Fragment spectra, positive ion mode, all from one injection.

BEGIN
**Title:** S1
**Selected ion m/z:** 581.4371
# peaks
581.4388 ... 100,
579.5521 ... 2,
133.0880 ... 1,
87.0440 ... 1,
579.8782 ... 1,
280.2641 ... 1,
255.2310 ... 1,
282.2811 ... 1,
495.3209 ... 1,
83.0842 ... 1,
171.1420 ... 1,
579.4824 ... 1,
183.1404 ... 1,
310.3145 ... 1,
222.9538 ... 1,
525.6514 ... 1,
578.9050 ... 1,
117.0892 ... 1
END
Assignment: Tentative composition C32H62NaO7+. Another ion of the same compound would help confirm this. Elutes at 9.2 min.

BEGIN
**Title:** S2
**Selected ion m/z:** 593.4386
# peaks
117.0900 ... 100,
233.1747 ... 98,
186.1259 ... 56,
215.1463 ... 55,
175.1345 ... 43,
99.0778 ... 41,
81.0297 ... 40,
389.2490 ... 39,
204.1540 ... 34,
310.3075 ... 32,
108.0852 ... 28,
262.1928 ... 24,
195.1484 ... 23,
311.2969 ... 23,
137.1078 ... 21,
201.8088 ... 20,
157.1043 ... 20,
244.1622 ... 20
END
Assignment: Tentative composition C30H61N2O9+. This scan alone may not settle the call. Elutes at 9.2 min.

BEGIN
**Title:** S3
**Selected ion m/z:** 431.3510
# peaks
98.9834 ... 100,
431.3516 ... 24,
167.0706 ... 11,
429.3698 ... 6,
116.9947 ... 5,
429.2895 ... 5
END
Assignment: Tentative composition C28H47O3+. This scan alone may not settle the call. Some main peaks are unassigned, so the spectrum may be mixed. Elutes at 9.2 min.

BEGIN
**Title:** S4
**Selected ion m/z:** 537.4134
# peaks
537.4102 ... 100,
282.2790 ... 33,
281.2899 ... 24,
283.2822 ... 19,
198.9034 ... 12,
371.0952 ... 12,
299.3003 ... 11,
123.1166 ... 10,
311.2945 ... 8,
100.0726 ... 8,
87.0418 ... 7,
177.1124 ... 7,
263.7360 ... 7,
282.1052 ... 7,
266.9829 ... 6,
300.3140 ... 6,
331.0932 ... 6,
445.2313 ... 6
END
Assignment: Tentative composition C30H58NaO6+. Another ion of the same compound would help confirm this. Elutes at 9.3 min.

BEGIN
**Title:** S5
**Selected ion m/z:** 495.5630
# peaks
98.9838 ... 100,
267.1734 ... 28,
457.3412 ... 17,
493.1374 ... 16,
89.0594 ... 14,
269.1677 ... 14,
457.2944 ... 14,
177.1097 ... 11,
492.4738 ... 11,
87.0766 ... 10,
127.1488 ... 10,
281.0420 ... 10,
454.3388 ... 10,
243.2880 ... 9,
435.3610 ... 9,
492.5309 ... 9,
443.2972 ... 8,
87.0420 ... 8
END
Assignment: Small ions: 127.1488 C9H19+, 89.0594 C4H9O2+. Elutes at 9.3 min.

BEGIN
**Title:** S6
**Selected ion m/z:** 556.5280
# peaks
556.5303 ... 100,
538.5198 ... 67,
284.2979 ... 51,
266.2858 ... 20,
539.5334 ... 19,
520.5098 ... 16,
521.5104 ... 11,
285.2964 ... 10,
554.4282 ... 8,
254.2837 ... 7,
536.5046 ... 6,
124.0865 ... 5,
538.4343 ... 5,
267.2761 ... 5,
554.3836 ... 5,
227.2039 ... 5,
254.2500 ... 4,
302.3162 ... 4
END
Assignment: C34H70NO4+; most likely C34H69NO4 as [M+H]+. No structure assigned. Elutes at 9.4 min.

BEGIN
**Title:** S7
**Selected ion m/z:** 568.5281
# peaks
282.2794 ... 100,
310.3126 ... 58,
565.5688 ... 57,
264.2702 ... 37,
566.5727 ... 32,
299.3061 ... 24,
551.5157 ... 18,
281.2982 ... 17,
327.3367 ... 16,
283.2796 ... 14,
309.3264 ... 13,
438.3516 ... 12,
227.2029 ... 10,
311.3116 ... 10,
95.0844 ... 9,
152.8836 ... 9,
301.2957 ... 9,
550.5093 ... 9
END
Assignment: Tentative composition C35H70NO4+. Elutes at 9.5 min.

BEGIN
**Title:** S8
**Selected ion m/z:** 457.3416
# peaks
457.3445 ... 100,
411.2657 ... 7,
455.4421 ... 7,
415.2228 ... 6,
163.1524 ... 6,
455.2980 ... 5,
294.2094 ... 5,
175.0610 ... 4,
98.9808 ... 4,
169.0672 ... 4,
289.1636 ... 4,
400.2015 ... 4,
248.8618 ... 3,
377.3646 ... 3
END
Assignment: Tentative composition C28H45N2O3+. This scan alone may not settle the call. Elutes at 9.6 min.

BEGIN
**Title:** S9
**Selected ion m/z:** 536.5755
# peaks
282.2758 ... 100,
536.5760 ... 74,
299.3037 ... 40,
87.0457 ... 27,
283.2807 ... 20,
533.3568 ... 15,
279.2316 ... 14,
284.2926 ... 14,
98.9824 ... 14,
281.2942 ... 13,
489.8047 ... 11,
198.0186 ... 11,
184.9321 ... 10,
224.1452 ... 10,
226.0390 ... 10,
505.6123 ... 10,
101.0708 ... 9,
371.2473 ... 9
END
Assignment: Tentative composition C36H74NO+. This scan alone may not settle the call. Some main peaks are unassigned, so the spectrum may be mixed. Elutes at 9.6 min.

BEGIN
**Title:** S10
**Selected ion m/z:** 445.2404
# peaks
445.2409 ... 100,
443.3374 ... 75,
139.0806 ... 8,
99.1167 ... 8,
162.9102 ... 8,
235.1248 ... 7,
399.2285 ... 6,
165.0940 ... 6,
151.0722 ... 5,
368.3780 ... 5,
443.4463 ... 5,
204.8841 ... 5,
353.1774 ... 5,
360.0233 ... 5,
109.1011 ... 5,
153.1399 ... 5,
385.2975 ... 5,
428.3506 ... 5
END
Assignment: Small ions: 109.1011 C8H13+, 99.1167 C7H15+. Elutes at 9.6 min.

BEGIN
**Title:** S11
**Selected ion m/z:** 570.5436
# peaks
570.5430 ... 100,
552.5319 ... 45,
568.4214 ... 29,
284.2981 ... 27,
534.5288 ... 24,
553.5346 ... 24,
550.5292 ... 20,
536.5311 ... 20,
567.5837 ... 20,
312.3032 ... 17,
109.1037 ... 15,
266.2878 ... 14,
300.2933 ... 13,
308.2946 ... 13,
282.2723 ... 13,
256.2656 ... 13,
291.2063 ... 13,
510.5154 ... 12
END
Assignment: Tentatively the lipid Cer 35:0;O3 (C35H71NO4, [M+H]+). Elutes at 9.6 min.

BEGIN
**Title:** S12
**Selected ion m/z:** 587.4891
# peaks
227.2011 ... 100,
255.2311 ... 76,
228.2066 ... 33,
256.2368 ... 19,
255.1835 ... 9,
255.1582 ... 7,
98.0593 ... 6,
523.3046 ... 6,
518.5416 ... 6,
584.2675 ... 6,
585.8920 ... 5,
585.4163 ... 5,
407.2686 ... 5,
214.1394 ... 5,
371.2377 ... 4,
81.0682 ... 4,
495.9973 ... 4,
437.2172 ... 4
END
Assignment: Tentative composition C34H67O7+. This scan alone may not settle the call. Estimated probability 0.84. Elutes at 9.6 min.
Assigned peaks: 255.2311 = C16H31O2+; 255.1582 = C14H23O4+; 227.2011 = C14H27O2+

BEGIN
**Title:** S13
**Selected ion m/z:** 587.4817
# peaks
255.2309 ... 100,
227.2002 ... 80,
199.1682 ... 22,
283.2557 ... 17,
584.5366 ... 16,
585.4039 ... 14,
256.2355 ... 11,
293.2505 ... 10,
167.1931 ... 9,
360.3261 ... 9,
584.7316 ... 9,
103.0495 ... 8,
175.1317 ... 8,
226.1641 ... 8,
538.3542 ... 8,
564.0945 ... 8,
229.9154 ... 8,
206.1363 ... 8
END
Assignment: Small ions: 103.0495 C3H7N2O2+. Elutes at 9.7 min.

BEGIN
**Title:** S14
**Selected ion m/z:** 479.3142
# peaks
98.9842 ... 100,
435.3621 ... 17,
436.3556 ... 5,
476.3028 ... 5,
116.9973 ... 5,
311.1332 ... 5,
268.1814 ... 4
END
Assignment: Tentative composition C24H48O7P+. This scan alone may not settle the call. Estimated probability 0.75. Elutes at 9.7 min.
Assigned peaks: 98.9842 = H4O4P+

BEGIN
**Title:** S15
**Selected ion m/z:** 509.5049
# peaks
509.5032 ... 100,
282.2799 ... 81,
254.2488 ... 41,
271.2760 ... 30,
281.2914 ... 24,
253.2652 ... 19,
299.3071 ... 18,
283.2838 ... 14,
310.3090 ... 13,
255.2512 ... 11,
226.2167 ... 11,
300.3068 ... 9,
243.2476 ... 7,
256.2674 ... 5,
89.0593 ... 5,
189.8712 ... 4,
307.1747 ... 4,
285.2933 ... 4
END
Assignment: Tentative composition C32H65N2O2+. This scan alone may not settle the call. Estimated probability 0.77. Elutes at 9.7 min.
Chance of each structure for C32H64N2O2 [M+H]+: N-[2-(tetradecanoylamino)ethyl]hexadecanamide, CCCCCCCCCCCCCCCC(=O)NCCNC(=O)CCCCCCCCCCCCC: 0.11; N-[4-(tetradecanoylamino)butyl]tetradecanamide, CCCCCCCCCCCCCC(=O)NCCCCNC(=O)CCCCCCCCCCCCC: 0.03; none of these: 0.86
Assigned peaks: 509.5032 = C32H65N2O2+ (precursor); 310.3090 = C20H40NO+; 282.2799 = C18H36NO+; 254.2488 = C16H32NO+; 226.2167 = C14H28NO+

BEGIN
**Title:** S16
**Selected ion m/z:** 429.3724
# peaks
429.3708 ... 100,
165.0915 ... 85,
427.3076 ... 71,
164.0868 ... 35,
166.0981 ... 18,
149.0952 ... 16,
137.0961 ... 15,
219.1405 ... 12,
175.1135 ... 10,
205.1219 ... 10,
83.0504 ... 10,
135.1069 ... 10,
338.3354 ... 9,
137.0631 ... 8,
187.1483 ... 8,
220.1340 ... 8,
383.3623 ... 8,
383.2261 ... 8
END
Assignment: Ion formula C29H49O2+; adduct and structure open. Elutes at 9.7 min.

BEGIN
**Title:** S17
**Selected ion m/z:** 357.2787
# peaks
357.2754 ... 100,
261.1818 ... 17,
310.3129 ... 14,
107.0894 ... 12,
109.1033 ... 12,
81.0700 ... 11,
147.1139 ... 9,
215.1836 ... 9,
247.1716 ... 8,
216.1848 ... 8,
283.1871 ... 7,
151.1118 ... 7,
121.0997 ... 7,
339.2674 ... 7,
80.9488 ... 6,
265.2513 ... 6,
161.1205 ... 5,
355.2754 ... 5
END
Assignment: Losses from the precursor: H2O to 339.2674. Small ions: 151.1118 C10H15O+, 81.0700 C6H9+. Elutes at 9.7 min.

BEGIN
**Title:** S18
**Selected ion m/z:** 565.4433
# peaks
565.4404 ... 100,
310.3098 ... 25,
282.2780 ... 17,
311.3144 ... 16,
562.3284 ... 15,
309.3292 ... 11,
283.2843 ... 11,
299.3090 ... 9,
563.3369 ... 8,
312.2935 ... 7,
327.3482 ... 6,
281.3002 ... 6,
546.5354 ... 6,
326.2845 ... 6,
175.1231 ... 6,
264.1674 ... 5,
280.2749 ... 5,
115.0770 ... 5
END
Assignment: Tentative composition C32H62NaO6+. Another ion of the same compound would help confirm this. Elutes at 9.7 min.

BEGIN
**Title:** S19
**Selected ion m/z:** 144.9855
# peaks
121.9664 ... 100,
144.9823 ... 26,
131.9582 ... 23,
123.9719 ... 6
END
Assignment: Tentative composition C5H2N2NaS+. Some main peaks are unassigned, so the spectrum may be mixed. Elutes at 9.8 min.

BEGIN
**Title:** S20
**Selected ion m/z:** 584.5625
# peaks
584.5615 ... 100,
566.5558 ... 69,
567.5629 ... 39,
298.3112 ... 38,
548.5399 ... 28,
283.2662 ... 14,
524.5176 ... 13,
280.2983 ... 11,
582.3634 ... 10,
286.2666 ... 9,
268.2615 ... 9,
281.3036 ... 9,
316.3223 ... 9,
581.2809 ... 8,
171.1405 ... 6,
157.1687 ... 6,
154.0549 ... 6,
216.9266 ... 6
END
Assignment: C36H74NO4+; most likely C36H73NO4 as [M+H]+. No structure assigned. Elutes at 9.9 min.

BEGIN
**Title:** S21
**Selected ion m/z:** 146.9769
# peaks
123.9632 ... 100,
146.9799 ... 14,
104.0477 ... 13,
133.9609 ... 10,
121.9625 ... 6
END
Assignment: Reads as inorganic or metal-containing ion. Estimated probability 0.80. Elutes at 9.9 min.

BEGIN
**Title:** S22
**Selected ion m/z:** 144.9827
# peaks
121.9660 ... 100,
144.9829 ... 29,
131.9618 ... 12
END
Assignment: Reads as inorganic or metal-containing ion. Estimated probability 0.80. Elutes at 10.0 min.

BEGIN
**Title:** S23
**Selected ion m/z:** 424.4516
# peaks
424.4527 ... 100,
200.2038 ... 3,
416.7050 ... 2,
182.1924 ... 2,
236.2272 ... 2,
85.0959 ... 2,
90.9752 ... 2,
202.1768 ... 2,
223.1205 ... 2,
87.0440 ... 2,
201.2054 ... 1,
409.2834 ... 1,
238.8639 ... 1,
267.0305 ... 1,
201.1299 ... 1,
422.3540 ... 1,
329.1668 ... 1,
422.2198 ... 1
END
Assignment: Tentative composition C28H58NO+. This scan alone may not settle the call. Elutes at 10.0 min.

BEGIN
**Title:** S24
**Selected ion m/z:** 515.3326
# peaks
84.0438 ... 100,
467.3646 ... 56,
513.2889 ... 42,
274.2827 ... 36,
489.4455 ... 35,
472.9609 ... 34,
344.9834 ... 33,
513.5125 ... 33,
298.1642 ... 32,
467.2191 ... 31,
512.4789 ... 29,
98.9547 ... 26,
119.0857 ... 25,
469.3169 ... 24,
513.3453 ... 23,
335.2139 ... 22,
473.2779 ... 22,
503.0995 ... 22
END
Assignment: Tentative composition C26H47N2O8+. Elutes at 10.1 min.

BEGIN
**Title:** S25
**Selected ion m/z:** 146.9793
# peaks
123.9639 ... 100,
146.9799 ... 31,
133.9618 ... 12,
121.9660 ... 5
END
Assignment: Reads as inorganic or metal-containing ion. Estimated probability 0.80. Elutes at 10.1 min.

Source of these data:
Organism: Homo sapiens
Instrument: maXis impact HD
Sample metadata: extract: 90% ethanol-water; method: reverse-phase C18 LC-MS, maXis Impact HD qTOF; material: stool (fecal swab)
Study: American Gut Phase 1 - Metabolomics
MassIVE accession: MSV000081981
